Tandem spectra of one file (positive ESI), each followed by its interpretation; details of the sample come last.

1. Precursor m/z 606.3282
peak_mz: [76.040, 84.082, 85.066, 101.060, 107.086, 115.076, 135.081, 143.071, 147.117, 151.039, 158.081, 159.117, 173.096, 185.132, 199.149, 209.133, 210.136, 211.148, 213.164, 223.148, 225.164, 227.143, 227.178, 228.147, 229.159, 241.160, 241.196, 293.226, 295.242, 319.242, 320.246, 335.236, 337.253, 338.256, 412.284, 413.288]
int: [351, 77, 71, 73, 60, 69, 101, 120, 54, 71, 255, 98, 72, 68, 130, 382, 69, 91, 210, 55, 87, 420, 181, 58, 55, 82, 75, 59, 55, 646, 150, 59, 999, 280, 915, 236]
ann: ["C2H6NO2+", "C5H10N+", "C5H9O+", "C5H9O2+", "C8H11+", "C6H11O2+", "C9H11O+", null, "C11H15+", "C8H7O3+", "C7H12NO3+", "C12H15+", "C12H13O+", null, "C15H19+", "C16H17+", null, "C16H19+", "C16H21+", "C17H19+", "C17H21+", "C16H19O+", null, null, "C16H21O+", "C17H21O+", "C18H25+", "C22H29+", "C22H31+", "C24H31+", null, null, "C24H33O+", null, "C26H38NO3+", null]
Call: Best ion formula, uncertain: C32H48NO10+. Confidence 0.55. Retention 7.2 min.

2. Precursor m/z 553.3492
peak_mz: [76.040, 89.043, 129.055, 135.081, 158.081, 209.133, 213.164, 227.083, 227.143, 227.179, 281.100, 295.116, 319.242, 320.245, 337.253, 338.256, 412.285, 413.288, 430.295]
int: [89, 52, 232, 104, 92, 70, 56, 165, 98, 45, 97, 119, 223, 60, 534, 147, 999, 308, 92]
ann: ["C2H6NO2+", null, "C6H9O3+", "C9H11O+", "C7H12NO3+", "C16H17+", "C16H21+", null, "C16H19O+", null, "C9H17N2O8+", "C10H19N2O8+", null, null, null, null, "C26H38NO3+", null, null]
Call: Best ion formula, uncertain: C29H49N2O8+. Confidence 0.56. Retention 7.2 min.

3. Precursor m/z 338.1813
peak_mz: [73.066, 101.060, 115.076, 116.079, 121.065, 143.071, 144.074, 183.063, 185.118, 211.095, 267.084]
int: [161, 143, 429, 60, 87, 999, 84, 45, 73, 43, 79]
ann: ["C4H9O+", "C5H9O2+", "C6H11O2+", null, "C8H9O+", null, null, null, "C10H17O3+", null, null]
Call: Best ion formula, uncertain: C14H28NO8+. This ion alone may not settle the call. Confidence 0.64. Retention 7.2 min.

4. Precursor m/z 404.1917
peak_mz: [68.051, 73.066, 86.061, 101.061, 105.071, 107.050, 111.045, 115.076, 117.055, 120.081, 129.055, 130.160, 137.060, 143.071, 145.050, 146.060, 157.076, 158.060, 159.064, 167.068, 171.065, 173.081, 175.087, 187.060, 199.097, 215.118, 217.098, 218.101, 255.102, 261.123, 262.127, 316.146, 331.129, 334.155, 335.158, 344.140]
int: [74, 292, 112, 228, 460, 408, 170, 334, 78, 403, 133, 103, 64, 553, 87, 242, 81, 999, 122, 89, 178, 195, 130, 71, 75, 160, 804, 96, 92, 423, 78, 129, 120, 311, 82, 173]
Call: Small ions: 157.076 C10H9N2+, 130.160 C8H20N+, 129.055 C6H9O3+, 120.081 C8H10N+, 117.055 C5H9O3+, 115.076 C6H11O2+, 111.045 C6H7O2+, 107.050 C7H7O+, 105.071 C8H9+, 101.061 C5H9O2+, 86.061 C4H8NO+. Commonly read as 120.081 (phenylalanine immonium), though other structures fit. Retention 7.2 min.

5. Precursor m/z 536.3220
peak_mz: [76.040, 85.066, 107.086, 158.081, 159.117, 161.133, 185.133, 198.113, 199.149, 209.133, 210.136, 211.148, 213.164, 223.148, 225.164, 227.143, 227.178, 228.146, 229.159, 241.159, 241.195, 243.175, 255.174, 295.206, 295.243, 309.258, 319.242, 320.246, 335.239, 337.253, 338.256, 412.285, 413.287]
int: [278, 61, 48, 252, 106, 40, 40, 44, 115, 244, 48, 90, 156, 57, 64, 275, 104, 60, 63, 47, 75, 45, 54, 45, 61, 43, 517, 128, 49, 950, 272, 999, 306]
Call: Small ions: 159.117 C12H15+, 85.066 C5H9O+. Retention 7.2 min.

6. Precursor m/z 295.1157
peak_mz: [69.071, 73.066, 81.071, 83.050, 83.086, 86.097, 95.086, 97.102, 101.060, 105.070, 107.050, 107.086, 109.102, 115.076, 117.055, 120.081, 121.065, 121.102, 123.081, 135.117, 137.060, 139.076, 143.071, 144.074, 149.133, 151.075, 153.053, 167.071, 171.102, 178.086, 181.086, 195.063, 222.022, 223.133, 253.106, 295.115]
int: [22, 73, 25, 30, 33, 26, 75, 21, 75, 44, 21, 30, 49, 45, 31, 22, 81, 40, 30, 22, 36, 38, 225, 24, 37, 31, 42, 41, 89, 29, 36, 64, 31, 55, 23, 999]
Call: Mass differences fit C2H2O to 253.106. Small ions: 135.117 C10H15+, 123.081 C8H11O+, 121.102 C9H13+, 121.065 C8H9O+, 120.081 C8H10N+, 117.055 C5H9O3+, 115.076 C6H11O2+, 109.102 C8H13+, 107.086 C8H11+, 107.050 C7H7O+, 105.070 C8H9+, 101.060 C5H9O2+, 97.102 C7H13+, 95.086 C7H11+, 86.097 C5H12N+, 83.086 C6H11+, 83.050 C5H7O+, 81.071 C6H9+. Retention 7.2 min.

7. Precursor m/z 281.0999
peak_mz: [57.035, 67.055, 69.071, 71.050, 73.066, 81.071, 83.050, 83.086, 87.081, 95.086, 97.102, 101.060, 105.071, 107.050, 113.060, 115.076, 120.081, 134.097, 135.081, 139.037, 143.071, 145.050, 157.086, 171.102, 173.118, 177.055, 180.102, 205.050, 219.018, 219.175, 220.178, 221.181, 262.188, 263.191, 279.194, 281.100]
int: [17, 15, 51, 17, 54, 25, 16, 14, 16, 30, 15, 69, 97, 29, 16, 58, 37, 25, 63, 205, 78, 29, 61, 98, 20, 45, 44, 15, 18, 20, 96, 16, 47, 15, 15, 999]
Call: Small ions: 135.081 C9H11O+, 134.097 C9H12N+, 120.081 C8H10N+, 115.076 C6H11O2+, 113.060 C6H9O2+, 107.050 C7H7O+, 105.071 C8H9+, 101.060 C5H9O2+, 97.102 C7H13+, 95.086 C7H11+, 87.081 C5H11O+, 83.086 C6H11+, 83.050 C5H7O+, 81.071 C6H9+, 67.055 C5H7+. Commonly read as 120.081 (phenylalanine immonium), though other structures fit. Retention 7.2 min.

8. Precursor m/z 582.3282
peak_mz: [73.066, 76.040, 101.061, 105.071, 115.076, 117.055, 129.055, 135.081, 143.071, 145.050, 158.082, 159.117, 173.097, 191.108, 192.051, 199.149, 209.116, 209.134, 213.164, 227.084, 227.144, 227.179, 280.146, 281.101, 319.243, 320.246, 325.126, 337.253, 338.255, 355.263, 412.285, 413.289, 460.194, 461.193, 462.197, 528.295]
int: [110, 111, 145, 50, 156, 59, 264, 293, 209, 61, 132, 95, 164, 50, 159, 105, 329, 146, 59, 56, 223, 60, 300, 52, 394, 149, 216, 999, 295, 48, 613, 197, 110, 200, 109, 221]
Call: Small ions: 159.117 C12H15+, 158.082 C7H12NO3+, 135.081 C9H11O+, 129.055 C6H9O3+, 117.055 C5H9O3+, 115.076 C6H11O2+. Retention 7.2 min.

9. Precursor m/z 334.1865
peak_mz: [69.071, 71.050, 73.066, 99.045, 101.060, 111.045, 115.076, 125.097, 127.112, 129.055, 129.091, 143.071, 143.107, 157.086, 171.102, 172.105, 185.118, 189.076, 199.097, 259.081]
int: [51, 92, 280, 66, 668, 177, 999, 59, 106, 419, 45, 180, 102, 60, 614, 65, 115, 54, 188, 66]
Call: Small ions: 143.107 C8H15O2+, 129.055 C6H9O3+, 127.112 C8H15O+, 125.097 C8H13O+, 115.076 C6H11O2+, 111.045 C6H7O2+, 101.060 C5H9O2+, 99.045 C5H7O2+. Formula candidates: C15H28NO7+ (81% of fragment height). Retention 7.2 min.

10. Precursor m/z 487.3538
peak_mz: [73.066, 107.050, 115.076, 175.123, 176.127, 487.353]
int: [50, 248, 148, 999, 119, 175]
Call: Small ions: 115.076 C6H11O2+, 107.050 C7H7O+. Formula candidates: C29H47N2O4+ (85% of fragment height). Retention 7.2 min.

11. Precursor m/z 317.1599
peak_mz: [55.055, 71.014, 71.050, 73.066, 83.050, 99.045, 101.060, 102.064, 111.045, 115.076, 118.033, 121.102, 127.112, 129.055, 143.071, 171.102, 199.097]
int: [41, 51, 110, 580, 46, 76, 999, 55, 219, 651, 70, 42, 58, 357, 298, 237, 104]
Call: Mass differences fit C6H10O4 to 171.102. Small ions: 129.055 C6H9O3+, 127.112 C8H15O+, 115.076 C6H11O2+, 111.045 C6H7O2+, 101.060 C5H9O2+, 99.045 C5H7O2+. Retention 7.2 min.

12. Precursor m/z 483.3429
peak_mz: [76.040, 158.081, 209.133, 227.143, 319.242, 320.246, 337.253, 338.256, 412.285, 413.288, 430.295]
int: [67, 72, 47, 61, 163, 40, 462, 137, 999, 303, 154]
ann: ["C2H6NO2+", "C7H12NO3+", "C16H17+", "C16H19O+", "C24H31+", null, "C24H33O+", null, "C26H38NO3+ (loss of H9NO3)", null, "C26H40NO4+ (loss of 2 H2O + NH3)"]
Call: Tentatively glycocholic acid, CC(CCC(=O)NCC(=O)O)C1CCC2C3C(O)CC4CC(O)CCC4(C)C3CC(O)C12C (C26H43NO6, [M+NH4]+). Class: Steroids and steroid derivatives. Confidence 0.68. Retention 7.2 min.
Ranked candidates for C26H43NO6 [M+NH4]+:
  68% glycocholic acid, CC(CCC(=O)NCC(=O)O)C1CCC2C3C(O)CC4CC(O)CCC4(C)C3CC(O)C12C
  4% CC(CCC(=O)NCC(=O)O)C1CCC2C3(O)CCC4CC(O)CCC4(C)C3CC(O)C12C
  3% glycohyocholic acid, CC(CCC(=O)NCC(=O)O)C1CCC2C3C(O)C(O)C4CC(O)CCC4(C)C3CCC12C
  25% not listed

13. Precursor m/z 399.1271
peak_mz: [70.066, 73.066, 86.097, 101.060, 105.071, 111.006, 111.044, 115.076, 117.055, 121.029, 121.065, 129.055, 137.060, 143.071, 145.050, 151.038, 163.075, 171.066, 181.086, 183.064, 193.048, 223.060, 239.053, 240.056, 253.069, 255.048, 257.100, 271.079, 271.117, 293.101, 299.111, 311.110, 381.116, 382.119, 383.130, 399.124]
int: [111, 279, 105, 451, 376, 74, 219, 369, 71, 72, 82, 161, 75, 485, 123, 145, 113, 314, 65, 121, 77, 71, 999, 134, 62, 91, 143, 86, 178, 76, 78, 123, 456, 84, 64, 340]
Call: Small ions: 129.055 C6H9O3+, 121.065 C8H9O+, 117.055 C5H9O3+, 115.076 C6H11O2+, 111.044 C6H7O2+, 105.071 C8H9+, 101.060 C5H9O2+, 86.097 C5H12N+. Retention 7.2 min.

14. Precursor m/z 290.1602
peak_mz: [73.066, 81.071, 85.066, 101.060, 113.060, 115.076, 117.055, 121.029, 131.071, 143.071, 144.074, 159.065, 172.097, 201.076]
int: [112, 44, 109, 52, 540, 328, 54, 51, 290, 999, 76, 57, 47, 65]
ann: ["C4H9O+", "C6H9+", "C5H9O+", "C5H9O2+", "C6H9O2+", "C6H11O2+", "C5H9O3+", "C7H5O2+", "C6H11O3+", null, null, "C7H11O4+", "C8H14NO3+", "C9H13O5+ (loss of C4H11NO)"]
Call: Likely formula C13H20O6 ([M+NH4]+, ion C13H24NO6+). Confidence 0.78. Retention 7.2 min.

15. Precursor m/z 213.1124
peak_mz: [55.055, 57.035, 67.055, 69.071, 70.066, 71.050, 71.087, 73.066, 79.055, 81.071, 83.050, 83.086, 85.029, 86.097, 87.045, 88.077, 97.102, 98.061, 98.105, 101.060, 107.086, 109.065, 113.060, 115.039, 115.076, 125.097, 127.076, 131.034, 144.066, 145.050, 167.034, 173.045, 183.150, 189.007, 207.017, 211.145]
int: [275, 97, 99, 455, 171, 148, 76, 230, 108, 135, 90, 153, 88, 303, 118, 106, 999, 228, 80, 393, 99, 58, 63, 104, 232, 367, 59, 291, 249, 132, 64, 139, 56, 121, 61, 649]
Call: Mass differences fit C5H8 to 145.050, C5H8O4 to 81.071. Small ions: 144.066 C6H10NO3+, 127.076 C7H11O2+, 125.097 C8H13O+, 115.076 C6H11O2+, 115.039 C5H7O3+, 113.060 C6H9O2+, 109.065 C7H9O+, 107.086 C8H11+, 101.060 C5H9O2+, 97.102 C7H13+, 88.077 C4H10NO+, 87.045 C4H7O2+, 85.029 C4H5O2+, 83.086 C6H11+, 83.050 C5H7O+, 81.071 C6H9+, 79.055 C6H7+. Retention 7.2 min.

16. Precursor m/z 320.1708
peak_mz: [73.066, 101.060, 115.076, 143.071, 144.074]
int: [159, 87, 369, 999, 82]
ann: ["C4H9O+", "C5H9O2+", "C6H11O2+", null, null]
Call: Likely formula C14H22O7 ([M+NH4]+, ion C14H26NO7+). Confidence 0.85. Retention 7.2 min.

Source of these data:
Sample origin: Fusarium fujikuroi
Mass spectrometer: Q Exactive
Material: culture extract
Treatment: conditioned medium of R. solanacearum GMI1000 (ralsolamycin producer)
Medium: high-nitrogen ICI medium (60 mM NH4NO3)
Project: Fusarium
